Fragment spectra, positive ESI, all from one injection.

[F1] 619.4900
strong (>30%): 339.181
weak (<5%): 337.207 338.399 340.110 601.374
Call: Tentative composition C36H68NaO6+. This scan alone may not settle the call. Retention 527 s.

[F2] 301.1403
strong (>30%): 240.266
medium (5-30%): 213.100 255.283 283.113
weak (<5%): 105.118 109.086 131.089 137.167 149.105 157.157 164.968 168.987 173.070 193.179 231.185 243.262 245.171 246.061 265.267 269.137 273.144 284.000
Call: The ion is C16H22NaO4+. This ion alone may not settle the call. Retention 569 s.

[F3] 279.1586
strong (>30%): 149.023 [C8H5O3+]
weak (<5%): 95.085 97.101 109.101 123.117 145.008 165.060 205.969 231.171 261.218 279.156 [C16H23O4+ precursor]
Call: Tentatively Dibutyl phthalate, CCCCOC(=O)c1ccccc1C(=O)OCCCC or a related isomer (C16H22O4, [M+H]+). Likely class: Benzene and substituted derivatives. Retention 555 s.
Possible structures for C16H22O4 [M+H]+ (probability): Dibutyl phthalate, CCCCOC(=O)c1ccccc1C(=O)OCCCC (0.52); Diisobutyl phthalate, CC(C)COC(=O)c1ccccc1C(=O)OCC(C)C (0.07); MEHP, CCCCC(CC)COC(=O)c1ccccc1C(=O)O (0.05); something else (0.36)

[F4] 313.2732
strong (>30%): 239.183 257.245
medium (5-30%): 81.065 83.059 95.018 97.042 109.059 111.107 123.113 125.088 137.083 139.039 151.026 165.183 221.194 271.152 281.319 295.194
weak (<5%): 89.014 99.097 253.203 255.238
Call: Tentative composition C19H37O3+. Much of the strong signal is not assigned to this ion. Retention 581 s.

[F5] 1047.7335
strong (>30%): 104.107 [C5H14NO+] 184.074 [C5H15NO4P+] 524.372
medium (5-30%): 506.361
weak (<5%): 125.000 258.110 341.305 538.387
Call: The ion is C52H109N2O14P2+. Likely class: Glycerophospholipids. Retention 547 s.

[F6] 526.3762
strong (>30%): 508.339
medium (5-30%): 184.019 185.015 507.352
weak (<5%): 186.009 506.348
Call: Tentative composition C26H55NO7P+. The selected precursor is its M+2 isotope peak. Retention 545 s.

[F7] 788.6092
strong (>30%): 133.086 [C6H13O3+] 177.112 [C8H17O4+]
medium (5-30%): 97.101 [C7H13+] 111.117 [C8H15+] 117.091 [C6H13O2+] 131.070 [C6H11O3+] 221.139 [C10H21O5+]
weak (<5%): 99.117 113.132 125.132 127.148 135.102 161.117 175.097 184.073 225.258 265.166 269.284 313.310 [C20H41O2+] 357.337 771.583 788.608 [C40H86NO13+ precursor]
Call: Tentatively CCCCCCCCCCCCCCCCOCCOCCOCCOCCOCCOCCOCCOCCOCCOCCOCCOCCO or a related isomer (C40H82O13, [M+NH4]+). Likely class: Organooxygen compounds. Retention 582 s.
Possible structures for C40H82O13 [M+NH4]+ (probability): CCCCCCCCCCCCCCCCOCCOCCOCCOCCOCCOCCOCCOCCOCCOCCOCCOCCO (0.58); CCCCCCCCC(CCCCCC)COCCOCCOCCOCCOCCOCCOCCOCCOCCOCCOCCOCCO (0.04); something else (0.38)

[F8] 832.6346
strong (>30%): 133.086 [C6H13O3+] 177.112 [C8H17O4+]
medium (5-30%): 97.101 [C7H13+] 111.117 [C8H15+] 117.091 [C6H13O2+] 131.070 [C6H11O3+] 221.139 [C10H21O5+]
weak (<5%): 99.117 113.133 125.133 127.149 135.102 161.117 169.195 175.097 [C8H15O4+] 219.124 225.259 265.166 269.285 313.310 [C20H41O2+] 357.338 815.611
Call: Tentatively CCCCCCCCCCCCCCCCOCCOCCOCCOCCOCCOCCOCCOCCOCCOCCOCCOCCOCCO or a related isomer (C42H86O14, [M+NH4]+). Likely class: Organooxygen compounds. Retention 575 s.
Possible structures for C42H86O14 [M+NH4]+ (probability): CCCCCCCCCCCCCCCCOCCOCCOCCOCCOCCOCCOCCOCCOCCOCCOCCOCCOCCO (0.56); something else (0.44)

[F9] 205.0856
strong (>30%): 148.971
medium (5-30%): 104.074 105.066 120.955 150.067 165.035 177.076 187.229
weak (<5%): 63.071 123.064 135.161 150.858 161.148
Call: Tentative composition C12H13O3+. This scan alone may not settle the call. Much of the strong signal is not assigned to this ion. Retention 554 s.

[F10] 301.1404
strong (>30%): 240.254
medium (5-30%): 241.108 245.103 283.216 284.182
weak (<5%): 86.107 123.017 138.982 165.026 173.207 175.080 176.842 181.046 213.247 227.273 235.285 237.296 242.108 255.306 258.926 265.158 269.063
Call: The ion is C16H22NaO4+. This ion alone may not settle the call. Retention 591 s.

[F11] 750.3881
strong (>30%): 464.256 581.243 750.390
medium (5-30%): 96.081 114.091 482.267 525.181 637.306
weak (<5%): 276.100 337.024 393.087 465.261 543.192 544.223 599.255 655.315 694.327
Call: Low-mass fragments fit 114.091 C6H12NO+, 96.081 C6H10N+. Tentative formulas, best first: C39H62NO9P2+ (100% of fragment height). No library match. Retention 539 s.

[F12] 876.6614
strong (>30%): 133.086 [C6H13O3+] 177.112 [C8H17O4+]
medium (5-30%): 97.101 [C7H13+] 117.091 [C6H13O2+] 131.070 [C6H11O3+] 221.139 [C10H21O5+]
weak (<5%): 99.117 111.117 [C8H15+] 113.132 125.133 127.148 135.102 141.162 161.117 175.097 [C8H15O4+] 219.123 225.256 265.164 269.283 313.310 357.334
Call: C44H94NO15+; most likely C44H90O15 as [M+NH4]+. No structure assigned. Likely class: Organooxygen compounds. Retention 570 s.
Possible structures for C44H90O15 [M+NH4]+ (probability): CCCCCCCCCCCCCCCCOCCOCCOCCOCCOCCOCCOCCOCCOCCOCCOCCOCCOCCOCCO (0.48); something else (0.52)

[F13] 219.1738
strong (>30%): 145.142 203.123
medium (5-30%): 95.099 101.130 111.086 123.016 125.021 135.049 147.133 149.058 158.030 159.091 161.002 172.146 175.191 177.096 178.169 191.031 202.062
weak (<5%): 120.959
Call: The ion is C15H23O+. This scan alone may not settle the call. Much of the strong signal is not assigned to this ion. Retention 550 s.

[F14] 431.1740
strong (>30%): 161.036 [C6H10O3P+] 179.047 431.175 [C20H33O6P2+ precursor]
medium (5-30%): 147.117 [C11H15+] 225.008 [C6H11O5P2+] 243.018 [C6H13O6P2+] 319.050 [C12H17O6P2+] 375.112 [C16H25O6P2+ (loss of C4H8)]
weak (<5%): 129.010 147.021 149.036 159.021 161.132 163.052 215.083 225.068 255.079 271.206 279.115 311.141 357.101 413.165
Call: Tentative composition C20H33O6P2+. Retention 590 s.
Possible structures for C20H32O6P2 [M+H]+ (probability): COP1OCC2(CO1)COP(Oc1ccc(C(C)(C)C)cc1C(C)(C)C)OC2 (in silico) (0.18); something else (0.82)

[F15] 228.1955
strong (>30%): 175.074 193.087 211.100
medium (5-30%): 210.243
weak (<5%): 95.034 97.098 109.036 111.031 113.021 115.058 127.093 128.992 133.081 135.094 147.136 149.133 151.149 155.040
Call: Tentative composition C13H26NO2+. This scan alone may not settle the call. Much of the strong signal is not assigned to this ion. Retention 585 s.

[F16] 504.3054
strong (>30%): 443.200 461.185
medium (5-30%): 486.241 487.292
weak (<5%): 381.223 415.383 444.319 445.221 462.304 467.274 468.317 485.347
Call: Tentative composition C23H48NNaO7P+. This scan alone may not settle the call. Much of the strong signal is not assigned to this ion. Retention 567 s.

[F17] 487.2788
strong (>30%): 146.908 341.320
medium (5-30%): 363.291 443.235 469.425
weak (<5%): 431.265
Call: Tentative composition C23H45NaO7P+. This scan alone may not settle the call. Retention 546 s.

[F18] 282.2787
strong (>30%): 247.242 [C18H31+ (loss of H2O + NH3)] 282.279 [C18H36NO+ precursor]
medium (5-30%): 95.085 [C7H11+] 97.101 [C7H13+] 109.101 [C8H13+] 111.117 [C8H15+] 114.091 [C6H12NO+] 121.101 [C9H13+] 128.107 [C7H14NO+] 135.117 [C10H15+] 142.123 [C8H16NO+] 149.133 [C11H17+] 163.148 265.253 [C18H33O+ (loss of NH3)]
weak (<5%): 100.076 [C5H10NO+] 111.080 [C7H11O+] 123.117 [C9H15+] 125.096 [C8H13O+] 139.112 [C9H15O+] 156.138 [C9H18NO+] 170.154 [C10H20NO+] 177.164
Call: A weak lead: FA 18:1 amide, C18H35NO, [M+H]+. Retention 573 s.

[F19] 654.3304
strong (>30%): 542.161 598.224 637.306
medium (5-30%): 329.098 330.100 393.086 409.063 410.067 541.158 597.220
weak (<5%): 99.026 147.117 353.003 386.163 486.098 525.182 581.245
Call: Tentative composition C33H54NO8P2+. This spectrum alone may not be enough to confirm it. Retention 578 s.

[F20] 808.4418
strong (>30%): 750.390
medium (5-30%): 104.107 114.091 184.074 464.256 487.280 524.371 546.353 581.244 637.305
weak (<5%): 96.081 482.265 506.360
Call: Low-mass fragments fit 114.091 C6H12NO+, 104.107 C5H14NO+. No confident formula. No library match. Retention 542 s.

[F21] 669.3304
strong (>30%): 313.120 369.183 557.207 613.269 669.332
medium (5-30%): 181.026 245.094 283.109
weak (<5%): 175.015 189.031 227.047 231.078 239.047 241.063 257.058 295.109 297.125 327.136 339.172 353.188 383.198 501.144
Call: Neutral losses: C4H8 to 613.269. Tentative formulas, best first: C34H55O9P2+ (100% of fragment height). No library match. Retention 528 s.

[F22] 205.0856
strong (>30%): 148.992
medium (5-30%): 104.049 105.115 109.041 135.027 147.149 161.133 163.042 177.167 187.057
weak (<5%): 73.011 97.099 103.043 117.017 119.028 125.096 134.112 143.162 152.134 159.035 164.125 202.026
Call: Tentative composition C12H13O3+. This scan alone may not settle the call. Much of the strong signal is not assigned to this ion. Retention 533 s.

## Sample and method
Species: Homo sapiens
Mass spectrometer: LTQ Velos ETD
Material: blood plasma
Clinical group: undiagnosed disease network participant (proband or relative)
Method: LC-MS/MS lipidomics positive mode
Data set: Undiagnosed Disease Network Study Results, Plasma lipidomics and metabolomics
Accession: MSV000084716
